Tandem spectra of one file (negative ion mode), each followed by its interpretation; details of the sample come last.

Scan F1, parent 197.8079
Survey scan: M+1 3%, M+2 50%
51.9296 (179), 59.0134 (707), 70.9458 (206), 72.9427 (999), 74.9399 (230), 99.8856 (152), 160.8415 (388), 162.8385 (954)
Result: Likely inorganic or metal-containing ion. Retention 6.0 min. Collision energy 35.

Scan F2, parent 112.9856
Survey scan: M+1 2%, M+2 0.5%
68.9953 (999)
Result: Precursor loses CO2 to 68.9953. [M-H]- of C2HF3O2; a weak lead is Trifluoroacetic acid, O=C(O)C(F)(F)F or something close to it. Retention 6.0 min. Collision energy 35.
Candidates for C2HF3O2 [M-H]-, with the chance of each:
  Trifluoroacetic acid, O=C(O)C(F)(F)F 49%
  something else 51%

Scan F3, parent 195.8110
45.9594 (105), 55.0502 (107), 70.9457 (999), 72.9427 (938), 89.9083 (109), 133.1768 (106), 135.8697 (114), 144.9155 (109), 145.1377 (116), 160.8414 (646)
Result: Likely inorganic or metal-containing ion. The spectrum may be mixed. Retention 6.0 min. Collision energy 35.

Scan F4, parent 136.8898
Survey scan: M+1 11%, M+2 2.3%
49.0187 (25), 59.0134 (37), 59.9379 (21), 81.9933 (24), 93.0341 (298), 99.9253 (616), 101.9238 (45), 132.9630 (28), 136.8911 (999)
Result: Likely inorganic or metal-containing ion. Retention 6.0 min. Collision energy 35.

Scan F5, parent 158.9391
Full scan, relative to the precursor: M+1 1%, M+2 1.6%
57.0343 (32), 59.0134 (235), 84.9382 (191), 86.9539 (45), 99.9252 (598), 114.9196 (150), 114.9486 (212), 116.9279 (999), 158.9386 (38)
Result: Likely inorganic or metal-containing ion. Retention 6.0 min. Collision energy 35.

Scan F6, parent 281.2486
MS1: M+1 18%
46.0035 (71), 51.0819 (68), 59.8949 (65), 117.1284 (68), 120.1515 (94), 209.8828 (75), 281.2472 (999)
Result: Composition C18H33O2-; not identified further. Retention 6.1 min. Collision energy 35.

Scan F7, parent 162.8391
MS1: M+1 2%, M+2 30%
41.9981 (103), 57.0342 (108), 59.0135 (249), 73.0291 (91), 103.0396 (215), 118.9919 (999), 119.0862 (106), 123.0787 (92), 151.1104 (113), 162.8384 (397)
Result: No confident match or formula. Retention 6.1 min. Collision energy 35.

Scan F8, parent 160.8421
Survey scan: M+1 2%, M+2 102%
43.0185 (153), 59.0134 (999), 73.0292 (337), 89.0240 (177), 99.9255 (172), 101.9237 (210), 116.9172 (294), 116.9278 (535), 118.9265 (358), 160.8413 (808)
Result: Not annotated. Retention 6.1 min. Collision energy 35.

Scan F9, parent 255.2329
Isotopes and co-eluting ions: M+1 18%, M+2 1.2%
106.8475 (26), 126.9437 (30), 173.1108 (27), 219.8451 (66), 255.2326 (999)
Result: Ion formula probably C16H31O2-. Retention 6.1 min. Collision energy 35.

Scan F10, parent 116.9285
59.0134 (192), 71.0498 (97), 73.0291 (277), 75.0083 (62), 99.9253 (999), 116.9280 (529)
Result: Unassigned. Retention 6.1 min. Collision energy 35.

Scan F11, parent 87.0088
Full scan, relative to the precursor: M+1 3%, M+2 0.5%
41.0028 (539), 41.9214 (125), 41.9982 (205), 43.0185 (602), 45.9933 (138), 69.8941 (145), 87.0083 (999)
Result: Precursor loses CO2 to 43.0185, CH2O2 to 41.0028. Composition C3H3O3-; not identified further. This scan alone may not settle the call. Retention 6.1 min. Collision energy 35.

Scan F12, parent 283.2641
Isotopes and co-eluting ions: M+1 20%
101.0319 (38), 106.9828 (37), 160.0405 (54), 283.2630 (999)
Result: Ion formula probably C18H35O2-. Retention 6.1 min. Collision energy 35.

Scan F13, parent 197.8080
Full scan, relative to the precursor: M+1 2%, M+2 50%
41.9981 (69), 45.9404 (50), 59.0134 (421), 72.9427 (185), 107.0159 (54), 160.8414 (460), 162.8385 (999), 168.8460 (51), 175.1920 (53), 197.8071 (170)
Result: Likely inorganic or metal-containing ion. Retention 6.1 min. Collision energy 35.

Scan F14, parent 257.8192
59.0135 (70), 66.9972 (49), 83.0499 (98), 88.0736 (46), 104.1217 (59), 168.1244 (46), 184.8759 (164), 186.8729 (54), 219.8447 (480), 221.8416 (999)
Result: Likely inorganic or metal-containing ion. Retention 6.1 min. Collision energy 35.

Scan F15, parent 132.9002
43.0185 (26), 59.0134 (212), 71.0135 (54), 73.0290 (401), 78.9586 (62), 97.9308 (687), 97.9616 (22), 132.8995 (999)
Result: Not annotated. Retention 6.1 min. Collision energy 35.

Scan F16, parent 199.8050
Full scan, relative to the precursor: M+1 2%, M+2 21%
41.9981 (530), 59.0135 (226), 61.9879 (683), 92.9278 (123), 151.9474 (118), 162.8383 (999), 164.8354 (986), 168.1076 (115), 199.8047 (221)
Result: Likely inorganic or metal-containing ion. Retention 6.1 min. Collision energy 35.

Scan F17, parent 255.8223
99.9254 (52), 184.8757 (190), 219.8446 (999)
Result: Likely inorganic or metal-containing ion. This scan alone may not settle the call. The spectrum may be mixed. Retention 6.1 min. Collision energy 35.

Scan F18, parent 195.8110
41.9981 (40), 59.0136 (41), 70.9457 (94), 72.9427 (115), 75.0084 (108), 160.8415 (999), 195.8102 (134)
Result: Likely inorganic or metal-containing ion. Retention 6.1 min. Collision energy 35.

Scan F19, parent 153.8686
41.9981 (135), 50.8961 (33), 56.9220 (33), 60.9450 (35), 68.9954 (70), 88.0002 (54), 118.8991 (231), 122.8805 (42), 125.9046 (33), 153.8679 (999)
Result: Likely inorganic or metal-containing ion. Retention 6.1 min. Collision energy 35.

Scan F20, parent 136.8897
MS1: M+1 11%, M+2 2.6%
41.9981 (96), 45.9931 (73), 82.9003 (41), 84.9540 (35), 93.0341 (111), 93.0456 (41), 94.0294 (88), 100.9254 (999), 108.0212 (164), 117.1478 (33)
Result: Likely inorganic or metal-containing ion. This scan alone may not settle the call. Retention 6.1 min. Collision energy 35.

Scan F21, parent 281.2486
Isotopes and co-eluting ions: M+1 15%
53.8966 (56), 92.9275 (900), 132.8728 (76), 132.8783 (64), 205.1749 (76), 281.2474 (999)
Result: Ion formula probably C18H33O2-. Retention 6.1 min. Collision energy 35.

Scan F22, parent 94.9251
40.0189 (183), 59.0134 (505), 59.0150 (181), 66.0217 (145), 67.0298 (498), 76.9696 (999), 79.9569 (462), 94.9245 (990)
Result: Likely inorganic or metal-containing ion. Retention 6.1 min. Collision energy 35.

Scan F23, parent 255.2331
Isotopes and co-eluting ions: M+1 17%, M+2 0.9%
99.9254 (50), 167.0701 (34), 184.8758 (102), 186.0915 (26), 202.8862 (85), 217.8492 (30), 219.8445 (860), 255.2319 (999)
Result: Ion formula probably C16H31O2-. This scan alone may not settle the call. Retention 6.1 min. Collision energy 35.

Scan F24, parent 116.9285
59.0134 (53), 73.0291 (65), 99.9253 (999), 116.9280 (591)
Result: No annotation. Retention 6.2 min. Collision energy 35.

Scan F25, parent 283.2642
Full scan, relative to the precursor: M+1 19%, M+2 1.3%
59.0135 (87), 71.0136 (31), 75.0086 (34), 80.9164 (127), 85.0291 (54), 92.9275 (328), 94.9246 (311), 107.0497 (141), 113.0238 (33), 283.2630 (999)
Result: Fragments: 85.0291 C4H5O2-, 71.0136 C3H3O2-, 59.0135 C2H3O2-. Likely formula C18H36O2 ([M-H]-, ion C18H35O2-). Retention 6.2 min. Collision energy 35.

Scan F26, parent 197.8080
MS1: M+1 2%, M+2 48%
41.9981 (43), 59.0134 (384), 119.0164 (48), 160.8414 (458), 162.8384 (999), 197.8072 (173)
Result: Likely inorganic or metal-containing ion. Retention 6.2 min. Collision energy 35.

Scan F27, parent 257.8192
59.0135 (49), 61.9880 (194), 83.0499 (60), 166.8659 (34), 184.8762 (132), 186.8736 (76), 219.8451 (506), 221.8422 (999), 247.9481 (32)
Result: Likely inorganic or metal-containing ion. Retention 6.2 min. Collision energy 35.

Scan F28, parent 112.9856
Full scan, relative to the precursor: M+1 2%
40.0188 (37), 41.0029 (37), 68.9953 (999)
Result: Precursor loses CO2 to 68.9953. [M-H]- of C2HF3O2; a weak lead is Trifluoroacetic acid, O=C(O)C(F)(F)F or something close to it. Retention 6.2 min. Collision energy 35.
Candidates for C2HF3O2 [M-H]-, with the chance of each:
  Trifluoroacetic acid, O=C(O)C(F)(F)F 49%
  something else 51%

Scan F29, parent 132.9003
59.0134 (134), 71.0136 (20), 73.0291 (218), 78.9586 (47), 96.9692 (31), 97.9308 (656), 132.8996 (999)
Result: Unassigned. Retention 6.2 min. Collision energy 35.

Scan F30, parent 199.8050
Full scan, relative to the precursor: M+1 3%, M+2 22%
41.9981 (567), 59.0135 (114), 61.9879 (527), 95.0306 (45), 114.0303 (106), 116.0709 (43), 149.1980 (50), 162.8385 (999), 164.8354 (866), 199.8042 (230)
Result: Likely inorganic or metal-containing ion. Retention 6.2 min. Collision energy 35.

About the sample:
Sample origin: Homo sapiens
Instrument: Thermo Orbitrap Fusion Lumos Tribrid
Method: HILIC negative
Material: bone marrow serum
Clinical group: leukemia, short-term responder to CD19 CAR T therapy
Time: day 28 after CAR T infusion
Treatment: CD19 CAR T cell therapy
Run details: outcome: Short term responders
Study: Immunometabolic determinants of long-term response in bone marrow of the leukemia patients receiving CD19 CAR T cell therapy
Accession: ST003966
